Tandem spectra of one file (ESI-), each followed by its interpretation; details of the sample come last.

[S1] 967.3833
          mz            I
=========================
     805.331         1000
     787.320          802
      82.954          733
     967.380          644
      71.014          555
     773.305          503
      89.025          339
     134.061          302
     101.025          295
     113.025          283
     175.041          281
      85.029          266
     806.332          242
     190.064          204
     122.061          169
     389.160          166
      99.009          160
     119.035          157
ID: Losses from the precursor: C6H10O5 to 805.331, C6H12O6 to 787.320. Low-mass fragments fit 122.061 C7H8NO-, 119.035 C4H7O4-, 113.025 C5H5O3-, 101.025 C4H5O3-, 99.009 C4H3O3-, 89.025 C3H5O3-, 85.029 C4H5O2-, 71.014 C3H3O2-. Often a marker: 113.025 (hexuronic acid or hexose fragment), 89.025 (lactate); isomers are possible. Collision energy 27.5.

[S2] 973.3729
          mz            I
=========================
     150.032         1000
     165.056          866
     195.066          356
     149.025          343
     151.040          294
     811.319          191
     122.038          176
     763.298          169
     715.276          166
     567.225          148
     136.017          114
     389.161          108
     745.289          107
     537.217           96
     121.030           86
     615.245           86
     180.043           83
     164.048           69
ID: Not annotated. Collision energy 27.5.

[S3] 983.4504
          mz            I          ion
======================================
     983.450         1000 C48H71O21- (precursor)
     439.286          664  C28H39O4-
      71.014          184    C3H3O2-
      85.030          138    C4H5O2-
     425.307          136  C28H41O3-
     487.307          108  C29H43O6-
     440.289           84
     143.035           83    C6H7O4-
      87.009           80    C3H3O3-
     935.432           80 C47H67O19- (loss of CH4O2)
     131.035           76    C5H7O4-
     113.025           72    C5H5O3-
     457.295           71
      73.030           69    C3H5O2-
     337.114           68 C13H21O10-
      89.025           66    C3H5O3-
     423.291           63  C28H39O3-
     205.072           53   C8H13O6-
ID: Ion formula probably C48H71O21-. Collision energy 27.5.

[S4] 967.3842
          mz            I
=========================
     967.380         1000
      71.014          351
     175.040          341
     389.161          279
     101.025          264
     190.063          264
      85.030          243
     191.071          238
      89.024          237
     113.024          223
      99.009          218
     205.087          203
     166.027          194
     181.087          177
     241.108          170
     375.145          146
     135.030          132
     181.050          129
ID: Low-mass fragments fit 113.024 C5H5O3-, 101.025 C4H5O3-, 99.009 C4H3O3-, 89.024 C3H5O3-, 85.030 C4H5O2-, 71.014 C3H3O2-. Often a marker: 113.024 (hexuronic acid or hexose fragment), 89.024 (lactate); isomers are possible. Collision energy 27.5.

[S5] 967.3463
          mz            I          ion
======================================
     165.019         1000    C8H5O4-
     643.240          747 C33H39O13-
     195.066          697  C10H11O4-
     595.219          613 C32H35O11-
     180.043          596   C9H8O4-•
     225.077          531  C11H13O5-
     417.156          466  C22H25O8-
     181.051          388    C9H9O4-
     166.027          299   C8H6O4-•
     137.024          245    C7H5O3-
     179.035          207    C9H7O4-
      68.976          180
     210.054          142 C10H10O5-•
     447.092          138
     644.245          138
     285.041          133   C15H9O6-
     151.004          112
     596.222          109
ID: [M-H]- of C45H60O23; a weak lead is COc1cc(C2OCC3C(c4cc(OC)c(OC5OC(CO)C(O)C(O)C5O)c(OC)c4)OCC23)cc(OC)c1OC(CO)C(O)c1cc(OC)c(OC2OC(CO)C(O)C(O)C2O)c(OC)c1 or something close to it. Class: Lignan glycosides. Collision energy 27.5.

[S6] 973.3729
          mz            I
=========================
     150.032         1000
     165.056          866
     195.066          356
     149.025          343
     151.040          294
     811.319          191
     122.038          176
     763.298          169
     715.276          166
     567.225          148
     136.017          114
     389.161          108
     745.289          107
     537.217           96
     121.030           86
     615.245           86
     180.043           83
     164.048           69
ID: No confident match or formula. Collision energy 27.5.

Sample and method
Species named by the depositors: Platycodon grandiflorus
MS platform: Q Exactive
Dataset: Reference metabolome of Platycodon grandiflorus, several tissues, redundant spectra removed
